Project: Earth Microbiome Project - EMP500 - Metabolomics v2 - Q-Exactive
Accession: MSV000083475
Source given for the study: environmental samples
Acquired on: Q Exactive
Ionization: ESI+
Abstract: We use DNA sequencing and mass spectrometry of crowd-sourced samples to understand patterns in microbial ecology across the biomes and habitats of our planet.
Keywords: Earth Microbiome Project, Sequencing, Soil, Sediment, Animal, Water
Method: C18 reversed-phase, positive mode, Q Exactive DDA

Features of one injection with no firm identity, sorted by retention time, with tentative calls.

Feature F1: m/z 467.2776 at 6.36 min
53.9482 / 27
57.0341 / 47 <C3H5O+>
57.0704 / 239 <C4H9+>
64.0542 / 28
67.0545 / 48 <C5H7+>
69.0703 / 42 <C5H9+>
71.0858 / 268 <C5H11+>
81.0701 / 111 <C6H9+>
83.0857 / 126 <C6H11+>
85.0697 / 43
85.1014 / 190 <C6H13+>
89.0597 / 30
95.0855 / 175 <C7H11+>
97.1011 / 72 <C7H13+>
98.9843 / 155 <H4O4P+>
109.1013 / 142 <C8H13+>
137.0003 / 43 <C3H6O4P+>
155.0104 / 695 <C3H8O5P+>
200.9214 / 37
313.2739 / 999 <C19H37O3+>
315.0434 / 35
449.2674 / 121 <C22H42O7P+>
Call: Tentative composition C22H44O8P+. Likely class: Glycerophospholipids.

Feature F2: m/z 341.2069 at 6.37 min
62.9821 / 112
67.0544 / 47 <C5H7+>
69.0703 / 49 <C5H9+>
81.0701 / 85 <C6H9+>
83.0858 / 59 <C6H11+>
95.0856 / 46 <C7H11+>
97.1012 / 38 <C7H13+>
109.1010 / 84 <C8H13+>
135.1172 / 64 <C10H15+>
153.1274 / 126 <C10H17O+>
153.1389 / 34 <C9H17N2+>
154.1228 / 517 <C9H16NO+>
163.0320 / 38
170.1166 / 61 <C9H16NO2+>
171.1490 / 314 <C9H19N2O+>
233.2270 / 41
261.2211 / 83
268.8820 / 34
279.2321 / 338
296.2582 / 235
323.1965 / 229 <C17H27N2O4+>
341.2067 / 999 <C17H29N2O5+ precursor>
Call: Tentative composition C17H29N2O5+. This scan alone may not settle the call.

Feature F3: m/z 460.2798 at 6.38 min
70.0940 / 37
119.0857 / 121 <C9H11+>
135.0812 / 53 <C9H11O+>
145.9978 / 76 <C2H6NNaO3P+>
176.9924 / 343 <C3H7NaO5P+>
195.0035 / 45 <C3H9NaO6P+>
246.8631 / 37
337.2706 / 50 <C19H38NaO3+>
399.2261 / 83 <C19H37NaO5P+>
417.2373 / 999 <C19H39NaO6P+>
432.6743 / 51
460.2837 / 89 <C21H44NNaO6P+ precursor>
Call: Tentatively the lipid LPE O-16:1 (C21H44NO6P, [M+Na]+).

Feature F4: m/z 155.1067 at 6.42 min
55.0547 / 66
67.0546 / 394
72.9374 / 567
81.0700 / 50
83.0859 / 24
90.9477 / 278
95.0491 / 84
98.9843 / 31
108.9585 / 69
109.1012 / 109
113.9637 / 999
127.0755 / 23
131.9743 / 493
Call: C9H15O2+; most likely C9H14O2 as [M+H]+. No structure assigned. Some main peaks are unassigned, so the spectrum may be mixed.

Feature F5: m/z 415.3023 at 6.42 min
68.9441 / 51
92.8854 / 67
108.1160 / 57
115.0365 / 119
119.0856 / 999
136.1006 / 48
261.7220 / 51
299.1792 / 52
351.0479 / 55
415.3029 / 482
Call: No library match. No confident formula. By mass alone: 119.0856 C9H11+.

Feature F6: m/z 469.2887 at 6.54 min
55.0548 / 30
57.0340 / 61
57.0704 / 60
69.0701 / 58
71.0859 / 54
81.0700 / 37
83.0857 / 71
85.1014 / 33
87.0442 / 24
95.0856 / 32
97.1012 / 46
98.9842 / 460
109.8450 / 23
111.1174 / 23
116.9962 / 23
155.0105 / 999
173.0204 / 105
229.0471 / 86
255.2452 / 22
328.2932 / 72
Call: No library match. No confident formula. By mass alone: 83.0857 C6H11+, 71.0859 C5H11+, 69.0701 C5H9+, 57.0704 C4H9+, 57.0340 C3H5O+.

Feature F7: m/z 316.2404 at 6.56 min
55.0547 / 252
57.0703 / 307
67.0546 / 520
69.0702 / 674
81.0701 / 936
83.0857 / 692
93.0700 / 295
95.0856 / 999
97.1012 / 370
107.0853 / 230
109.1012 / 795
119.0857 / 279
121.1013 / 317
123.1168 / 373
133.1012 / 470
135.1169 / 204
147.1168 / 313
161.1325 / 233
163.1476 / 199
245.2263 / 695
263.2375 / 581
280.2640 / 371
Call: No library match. No confident formula. Precursor loses HCl to 280.2640. By mass alone: 135.1169 C10H15+, 123.1168 C9H15+, 121.1013 C9H13+, 119.0857 C9H11+, 109.1012 C8H13+, 107.0853 C8H11+, 97.1012 C7H13+, 95.0856 C7H11+, 93.0700 C7H9+, 83.0857 C6H11+, 81.0701 C6H9+, 69.0702 C5H9+, 67.0546 C5H7+, 57.0703 C4H9+, 55.0547 C4H7+.

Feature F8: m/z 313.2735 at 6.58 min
56.0492 / 45
57.0340 / 225 <C3H5O+>
57.0704 / 747 <C4H9+>
59.0493 / 57 <C3H7O+>
67.0546 / 174 <C5H7+>
69.0702 / 101 <C5H9+>
71.0858 / 468 <C5H11+>
81.0701 / 192 <C6H9+>
83.0857 / 190 <C6H11+>
85.1012 / 367 <C6H13+>
92.0021 / 51
95.0855 / 378 <C7H11+>
97.1011 / 90 <C7H13+>
109.1014 / 156 <C8H13+>
123.1172 / 89 <C9H15+>
125.1326 / 68 <C9H17+>
129.9176 / 61
248.2668 / 65
257.2482 / 97 <C16H33O2+>
276.2252 / 62
313.2737 / 999 <C19H37O3+ precursor>
Call: Probably MG 16:0, C19H38O4, as [M+H-H2O]+.
